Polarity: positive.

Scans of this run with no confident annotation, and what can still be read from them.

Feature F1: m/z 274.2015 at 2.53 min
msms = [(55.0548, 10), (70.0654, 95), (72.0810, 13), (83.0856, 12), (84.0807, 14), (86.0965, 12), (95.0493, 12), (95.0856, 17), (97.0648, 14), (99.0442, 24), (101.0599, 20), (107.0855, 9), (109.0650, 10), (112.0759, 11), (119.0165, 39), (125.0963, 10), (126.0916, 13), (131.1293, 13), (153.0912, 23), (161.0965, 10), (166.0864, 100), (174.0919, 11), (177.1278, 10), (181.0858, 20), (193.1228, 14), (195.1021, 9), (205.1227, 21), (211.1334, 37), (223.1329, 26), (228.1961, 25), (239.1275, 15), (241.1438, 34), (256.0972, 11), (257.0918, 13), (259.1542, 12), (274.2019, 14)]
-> Best ion formula, uncertain: C14H28NO4+. Confidence 0.61.
Peak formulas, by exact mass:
- 274.2019: precursor
- 228.1961: C13H26NO2+
- 211.1334: C12H19O3+
- 193.1228: C12H17O2+
- 177.1278: C12H17O+
- 161.0965: C11H13O+
- 126.0916: C7H12NO+
- 125.0963: C8H13O+
- 112.0759: C6H10NO+
- 109.0650: C7H9O+
- 107.0855: C8H11+
- 101.0599: C5H9O2+
- 99.0442: C5H7O2+
- 97.0648: C6H9O+
- 95.0856: C7H11+
- 95.0493: C6H7O+
- 86.0965: C5H12N+
- 84.0807: C5H10N+
- 83.0856: C6H11+
- 72.0810: C4H10N+
- 70.0654: C4H8N+
- 55.0548: C4H7+

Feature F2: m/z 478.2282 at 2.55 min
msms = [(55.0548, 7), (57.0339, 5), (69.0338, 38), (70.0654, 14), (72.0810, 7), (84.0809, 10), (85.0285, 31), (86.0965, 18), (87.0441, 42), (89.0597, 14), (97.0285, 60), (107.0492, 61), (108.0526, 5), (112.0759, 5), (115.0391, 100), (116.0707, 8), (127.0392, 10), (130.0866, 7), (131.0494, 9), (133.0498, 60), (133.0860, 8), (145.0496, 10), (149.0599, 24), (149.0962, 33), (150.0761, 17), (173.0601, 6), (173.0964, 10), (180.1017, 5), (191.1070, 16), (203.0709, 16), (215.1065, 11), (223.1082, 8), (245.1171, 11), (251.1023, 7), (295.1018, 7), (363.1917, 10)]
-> [M+NH4]+ of C21H32O11; a weak lead is CC(CCc1ccc(O)cc1)OC1OC(COC2OCC(O)(CO)C2O)C(O)C(O)C1O or something close to it. Class: Fatty Acyls. Confidence 0.61.
Chance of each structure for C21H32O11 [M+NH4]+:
- CC(CCc1ccc(O)cc1)OC1OC(COC2OCC(O)(CO)C2O)C(O)C(O)C1O (0.61)
- CC(CCc1ccc(O)cc1)OC1OC(COC2OC(CO)C(O)C2O)C(O)C(O)C1O (0.06)
- CC(CCc1ccc(O)cc1)OC1OC(COC2OCC(O)C(O)C2O)C(O)C(O)C1O (0.03)
- something else (0.30)
Peak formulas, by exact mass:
- 295.1018: C11H19O9+
- 245.1171: C15H17O3+
- 215.1065: C14H15O2+
- 203.0709: C12H11O3+
- 191.1070: C12H15O2+
- 180.1017: C10H14NO2+
- 173.0964: C12H13O+
- 173.0601: C11H9O2+
- 150.0761: C5H12NO4+
- 149.0962: C10H13O+
- 149.0599: C9H9O2+
- 145.0496: C6H9O4+
- 133.0860: C6H13O3+
- 133.0498: C5H9O4+
- 131.0494: C9H7O+
- 127.0392: C6H7O3+
- 115.0391: C5H7O3+
- 107.0492: C7H7O+
- 97.0285: C5H5O2+
- 89.0597: C4H9O2+
- 87.0441: C4H7O2+
- 85.0285: C4H5O2+
- 69.0338: C4H5O+
- 57.0339: C3H5O+
- 55.0548: C4H7+

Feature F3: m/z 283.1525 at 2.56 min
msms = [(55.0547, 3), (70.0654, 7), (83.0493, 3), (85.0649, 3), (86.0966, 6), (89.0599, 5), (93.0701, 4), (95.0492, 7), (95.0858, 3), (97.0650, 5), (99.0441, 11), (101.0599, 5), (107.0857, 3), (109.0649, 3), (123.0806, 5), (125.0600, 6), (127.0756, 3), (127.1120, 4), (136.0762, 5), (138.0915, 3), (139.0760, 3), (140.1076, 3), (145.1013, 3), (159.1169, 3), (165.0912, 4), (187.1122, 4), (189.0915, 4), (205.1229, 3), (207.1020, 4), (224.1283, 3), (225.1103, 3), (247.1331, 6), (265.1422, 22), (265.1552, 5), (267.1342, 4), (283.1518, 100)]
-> Neutral losses: H2O to 265.1422. Low-mass fragments fit 159.1169 C12H15+, 145.1013 C11H13+, 140.1076 C8H14NO+, 138.0915 C8H12NO+, 136.0762 C8H10NO+, 127.1120 C8H15O+, 127.0756 C7H11O2+, 125.0600 C7H9O2+, 123.0806 C8H11O+, 109.0649 C7H9O+, 107.0857 C8H11+, 101.0599 C5H9O2+, 99.0441 C5H7O2+, 97.0650 C6H9O+, 95.0858 C7H11+, 95.0492 C6H7O+, 93.0701 C7H9+, 89.0599 C4H9O2+, 86.0966 C5H12N+, 85.0649 C5H9O+, 83.0493 C5H7O+, 70.0654 C4H8N+, 55.0547 C4H7+.

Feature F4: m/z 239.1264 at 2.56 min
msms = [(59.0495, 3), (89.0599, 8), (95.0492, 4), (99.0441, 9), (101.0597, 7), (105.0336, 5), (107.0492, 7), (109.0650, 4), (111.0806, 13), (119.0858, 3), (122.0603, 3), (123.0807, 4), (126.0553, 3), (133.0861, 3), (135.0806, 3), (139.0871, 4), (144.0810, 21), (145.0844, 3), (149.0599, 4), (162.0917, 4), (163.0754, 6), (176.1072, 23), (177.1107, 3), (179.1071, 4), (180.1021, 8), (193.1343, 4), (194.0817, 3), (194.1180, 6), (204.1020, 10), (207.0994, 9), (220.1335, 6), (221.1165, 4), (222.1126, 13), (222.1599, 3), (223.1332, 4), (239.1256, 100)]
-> Best ion formula, uncertain: C11H20NaO4+. A better scan would help confirm this.

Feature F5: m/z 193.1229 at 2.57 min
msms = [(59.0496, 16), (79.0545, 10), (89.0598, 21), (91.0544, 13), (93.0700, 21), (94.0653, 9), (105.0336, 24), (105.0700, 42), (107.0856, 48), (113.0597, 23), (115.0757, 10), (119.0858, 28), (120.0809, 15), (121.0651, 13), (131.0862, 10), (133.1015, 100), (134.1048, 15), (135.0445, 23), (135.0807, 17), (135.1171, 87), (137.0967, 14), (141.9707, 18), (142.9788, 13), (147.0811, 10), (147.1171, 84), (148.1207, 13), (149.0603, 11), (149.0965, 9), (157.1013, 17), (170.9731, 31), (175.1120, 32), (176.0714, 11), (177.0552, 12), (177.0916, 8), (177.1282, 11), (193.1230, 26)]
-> Neutral losses: H2O to 175.1120, 2 H2O to 157.1013, CH2O2 to 147.1171, C2H4O2 to 133.1015. Tentative formulas, best first: C12H17O2+ (score 0.85, explains 84%). If C12H17O2+: assigned ions: 177.0916 C11H13O2+, 175.1120 C12H15O+, 157.1013 C12H13+, 149.0965 C10H13O+, 149.0603 C9H9O2+, 147.1171 C11H15+, 147.0811 C10H11O+, 137.0967 C9H13O+, 135.1171 C10H15+, 135.0807 C9H11O+, 135.0445 C8H7O2+, 133.1015 C10H13+, 131.0862 C10H11+, 121.0651 C8H9O+, 119.0858 C9H11+, 115.0757 C6H11O2+, 113.0597 C6H9O2+, 107.0856 C8H11+, 105.0700 C8H9+, 105.0336 C7H5O+, 93.0700 C7H9+, 91.0544 C7H7+, 79.0545 C6H7+, 59.0496 C3H7O+. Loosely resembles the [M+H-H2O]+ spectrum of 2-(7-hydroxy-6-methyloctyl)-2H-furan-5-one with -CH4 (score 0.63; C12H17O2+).

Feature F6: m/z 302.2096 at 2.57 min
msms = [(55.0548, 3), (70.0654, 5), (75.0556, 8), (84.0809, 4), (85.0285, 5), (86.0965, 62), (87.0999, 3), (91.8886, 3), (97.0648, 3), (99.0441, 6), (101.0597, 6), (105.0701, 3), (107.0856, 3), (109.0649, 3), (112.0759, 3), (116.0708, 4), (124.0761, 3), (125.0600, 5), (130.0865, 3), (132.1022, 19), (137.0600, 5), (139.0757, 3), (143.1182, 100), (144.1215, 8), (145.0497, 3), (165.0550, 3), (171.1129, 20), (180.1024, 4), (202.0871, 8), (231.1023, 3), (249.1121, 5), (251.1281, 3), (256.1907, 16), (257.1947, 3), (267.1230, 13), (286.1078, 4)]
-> Best ion formula, uncertain: C14H28N3O4+. Confidence 0.69.
Peak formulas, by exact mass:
- 171.1129: C8H15N2O2+
- 143.1182: C7H15N2O+
- 137.0600: C8H9O2+
- 132.1022: C6H14NO2+
- 125.0600: C7H9O2+
- 116.0708: C5H10NO2+
- 101.0597: C5H9O2+
- 99.0441: C5H7O2+
- 86.0965: C5H12N+
- 85.0285: C4H5O2+
- 75.0556: C2H7N2O+
- 70.0654: C4H8N+

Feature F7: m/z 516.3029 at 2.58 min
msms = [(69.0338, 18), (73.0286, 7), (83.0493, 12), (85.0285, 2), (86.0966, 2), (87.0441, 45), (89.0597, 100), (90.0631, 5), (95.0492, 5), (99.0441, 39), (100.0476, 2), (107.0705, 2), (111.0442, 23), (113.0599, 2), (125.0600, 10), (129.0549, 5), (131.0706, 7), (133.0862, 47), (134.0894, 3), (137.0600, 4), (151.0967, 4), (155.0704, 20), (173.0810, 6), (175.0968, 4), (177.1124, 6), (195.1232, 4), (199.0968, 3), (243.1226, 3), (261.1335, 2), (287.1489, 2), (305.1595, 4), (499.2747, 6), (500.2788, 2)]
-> Best ion formula, uncertain: C22H46NO12+. Confidence 0.69.
Chance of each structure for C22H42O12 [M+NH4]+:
- OCCOCCOCCOCCOC1COC2C(OCCOCCOCCOCCO)COC12 (0.28)
- O=C(CCCCC(=O)OCCOCCOCCOCCO)OCCOCCOCCOCCO (0.06)
- OCCOCCOCCOCCOCCOC1COC2C(OCCOCCOCCO)COC12 (in silico) (0.03)
- something else (0.63)
Peak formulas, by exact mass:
- 499.2747: C22H43O12+
- 177.1124: C8H17O4+
- 173.0810: C8H13O4+
- 155.0704: C8H11O3+
- 151.0967: C6H15O4+
- 133.0862: C6H13O3+
- 131.0706: C6H11O3+
- 129.0549: C6H9O3+
- 125.0600: C7H9O2+
- 111.0442: C6H7O2+
- 99.0441: C5H7O2+
- 95.0492: C6H7O+
- 89.0597: C4H9O2+
- 87.0441: C4H7O2+
- 83.0493: C5H7O+
- 73.0286: C3H5O2+
- 69.0338: C4H5O+

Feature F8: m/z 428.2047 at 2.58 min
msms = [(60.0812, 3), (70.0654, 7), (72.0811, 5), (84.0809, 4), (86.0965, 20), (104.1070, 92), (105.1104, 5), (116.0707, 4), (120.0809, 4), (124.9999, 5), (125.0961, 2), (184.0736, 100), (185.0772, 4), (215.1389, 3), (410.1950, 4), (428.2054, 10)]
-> Probably LPC 9:1;O2, C17H34NO9P, as [M+H]+. Confidence 0.77.
Peak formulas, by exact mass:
- 428.2054: precursor
- 184.0736: C5H15NO4P+
- 124.9999: C2H6O4P+
- 116.0707: C5H10NO2+
- 104.1070: C5H14NO+
- 86.0965: C5H12N+
- 84.0809: C5H10N+
- 72.0811: C4H10N+
- 70.0654: C4H8N+

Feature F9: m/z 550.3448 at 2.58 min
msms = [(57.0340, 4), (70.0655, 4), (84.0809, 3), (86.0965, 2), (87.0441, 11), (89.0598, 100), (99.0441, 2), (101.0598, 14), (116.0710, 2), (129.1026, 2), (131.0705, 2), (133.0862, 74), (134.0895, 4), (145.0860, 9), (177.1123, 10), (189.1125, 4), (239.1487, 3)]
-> [M+NH4]+ of C23H48O13; a weak lead is OCCOCCOCCOCC(COCCOCCO)(COCCOCCO)COCCOCCO or something close to it. Confidence 0.51.
Peak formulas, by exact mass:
- 177.1123: C8H17O4+
- 145.0860: C7H13O3+
- 133.0862: C6H13O3+
- 101.0598: C5H9O2+
- 89.0598: C4H9O2+
- 87.0441: C4H7O2+
- 57.0340: C3H5O+

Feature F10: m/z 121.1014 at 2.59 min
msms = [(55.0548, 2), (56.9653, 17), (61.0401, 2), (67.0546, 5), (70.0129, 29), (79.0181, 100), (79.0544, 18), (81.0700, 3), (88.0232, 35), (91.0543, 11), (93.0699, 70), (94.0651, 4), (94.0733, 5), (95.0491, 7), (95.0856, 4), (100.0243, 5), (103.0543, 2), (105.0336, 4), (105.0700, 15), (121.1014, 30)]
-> Composition C9H13+; not identified further. A better scan would help confirm this. Much of the strong signal is not assigned to this ion.

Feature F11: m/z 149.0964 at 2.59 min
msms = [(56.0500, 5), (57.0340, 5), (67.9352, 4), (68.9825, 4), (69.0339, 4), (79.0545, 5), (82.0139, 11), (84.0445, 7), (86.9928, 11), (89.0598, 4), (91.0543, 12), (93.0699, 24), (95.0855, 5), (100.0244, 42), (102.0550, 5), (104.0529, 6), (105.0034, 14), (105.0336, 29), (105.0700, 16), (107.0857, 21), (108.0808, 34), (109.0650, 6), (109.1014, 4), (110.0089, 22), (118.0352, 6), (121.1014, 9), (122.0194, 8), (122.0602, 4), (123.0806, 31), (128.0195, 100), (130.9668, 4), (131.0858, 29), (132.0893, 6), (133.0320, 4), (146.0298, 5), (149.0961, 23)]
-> Composition C10H13O+; not identified further. Much of the strong signal is not assigned to this ion.

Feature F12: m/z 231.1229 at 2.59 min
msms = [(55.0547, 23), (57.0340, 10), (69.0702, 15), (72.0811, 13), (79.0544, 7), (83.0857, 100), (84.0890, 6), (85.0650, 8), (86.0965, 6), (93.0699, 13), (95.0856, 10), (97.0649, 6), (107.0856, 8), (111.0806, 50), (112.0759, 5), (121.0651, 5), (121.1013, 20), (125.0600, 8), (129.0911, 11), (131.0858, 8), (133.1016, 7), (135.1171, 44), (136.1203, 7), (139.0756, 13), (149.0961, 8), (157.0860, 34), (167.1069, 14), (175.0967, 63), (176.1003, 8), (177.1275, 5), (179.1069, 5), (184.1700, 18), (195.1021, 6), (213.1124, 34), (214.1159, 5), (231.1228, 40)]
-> Likely formula C11H18O5 ([M+H]+, ion C11H19O5+). Confidence 0.87.
Chance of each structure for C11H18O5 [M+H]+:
- 8-(oxiran-2-ylmethoxy)-8-oxooctanoic acid, O=C(O)CCCCCCC(=O)OCC1CO1 (0.20)
- something else (0.80)
Peak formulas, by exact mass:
- 231.1228: precursor
- 213.1124: C11H17O4+
- 195.1021: C11H15O3+
- 175.0967: C8H15O4+
- 167.1069: C10H15O2+
- 157.0860: C8H13O3+
- 149.0961: C10H13O+
- 139.0756: C8H11O2+
- 135.1171: C10H15+
- 133.1016: C10H13+
- 131.0858: C10H11+
- 129.0911: C7H13O2+
- 125.0600: C7H9O2+
- 121.1013: C9H13+
- 121.0651: C8H9O+
- 111.0806: C7H11O+
- 107.0856: C8H11+
- 97.0649: C6H9O+
- 95.0856: C7H11+
- 93.0699: C7H9+
- 85.0650: C5H9O+
- 83.0857: C6H11+
- 79.0544: C6H7+
- 69.0702: C5H9+
- 57.0340: C3H5O+
- 55.0547: C4H7+

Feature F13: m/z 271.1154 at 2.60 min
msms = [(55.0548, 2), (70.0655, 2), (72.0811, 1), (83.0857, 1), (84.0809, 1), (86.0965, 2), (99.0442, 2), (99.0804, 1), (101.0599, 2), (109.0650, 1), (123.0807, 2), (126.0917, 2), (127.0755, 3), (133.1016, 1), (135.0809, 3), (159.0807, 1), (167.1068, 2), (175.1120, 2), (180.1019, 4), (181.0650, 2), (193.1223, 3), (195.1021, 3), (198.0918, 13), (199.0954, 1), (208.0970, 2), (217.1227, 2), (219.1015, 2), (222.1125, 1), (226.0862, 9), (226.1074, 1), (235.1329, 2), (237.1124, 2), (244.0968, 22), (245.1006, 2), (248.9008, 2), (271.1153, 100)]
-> Composition C11H20NaO6+; not identified further. This ion alone may not settle the call.

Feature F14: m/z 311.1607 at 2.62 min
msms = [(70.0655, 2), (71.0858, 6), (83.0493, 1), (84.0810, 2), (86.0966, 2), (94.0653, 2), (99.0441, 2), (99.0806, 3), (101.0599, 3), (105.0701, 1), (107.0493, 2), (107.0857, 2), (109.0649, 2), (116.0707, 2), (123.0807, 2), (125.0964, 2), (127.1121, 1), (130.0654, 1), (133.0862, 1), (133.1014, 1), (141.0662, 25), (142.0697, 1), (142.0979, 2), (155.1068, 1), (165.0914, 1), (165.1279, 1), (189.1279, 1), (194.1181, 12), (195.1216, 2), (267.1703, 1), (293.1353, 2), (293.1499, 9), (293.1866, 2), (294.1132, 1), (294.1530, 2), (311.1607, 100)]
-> Likely formula C15H22N2O5 ([M+H]+, ion C15H23N2O5+). A better scan would help confirm this. Confidence 0.72.
Peak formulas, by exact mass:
- 311.1607: precursor
- 293.1499: C15H21N2O4+
- 267.1703: C14H23N2O3+
- 194.1181: C11H16NO2+
- 189.1279: C13H17O+
- 165.1279: C11H17O+
- 165.0914: C10H13O2+
- 155.1068: C9H15O2+
- 141.0662: C6H9N2O2+
- 133.1014: C10H13+
- 133.0862: C6H13O3+
- 130.0654: C9H8N+
- 127.1121: C8H15O+
- 125.0964: C8H13O+
- 123.0807: C8H11O+
- 116.0707: C5H10NO2+
- 109.0649: C7H9O+
- 107.0857: C8H11+
- 107.0493: C7H7O+
- 105.0701: C8H9+
- 101.0599: C5H9O2+
- 99.0806: C6H11O+
- 99.0441: C5H7O2+
- 94.0653: C6H8N+
- 86.0966: C5H12N+
- 84.0810: C5H10N+
- 83.0493: C5H7O+
- 71.0858: C5H11+
- 70.0655: C4H8N+

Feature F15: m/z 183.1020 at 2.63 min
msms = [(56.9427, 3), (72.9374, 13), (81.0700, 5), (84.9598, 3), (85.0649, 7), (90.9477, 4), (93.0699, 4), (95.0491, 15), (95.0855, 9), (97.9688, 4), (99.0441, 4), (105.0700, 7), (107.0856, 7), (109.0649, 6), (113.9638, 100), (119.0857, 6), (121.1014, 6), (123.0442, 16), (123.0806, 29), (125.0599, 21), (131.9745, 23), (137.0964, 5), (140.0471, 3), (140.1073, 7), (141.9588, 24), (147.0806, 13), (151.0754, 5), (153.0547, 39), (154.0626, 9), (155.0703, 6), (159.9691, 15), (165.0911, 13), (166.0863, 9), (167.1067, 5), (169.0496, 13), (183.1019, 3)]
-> Likely formula C10H14O3 ([M+H]+, ion C10H15O3+). Much of the strong signal is not assigned to this ion.
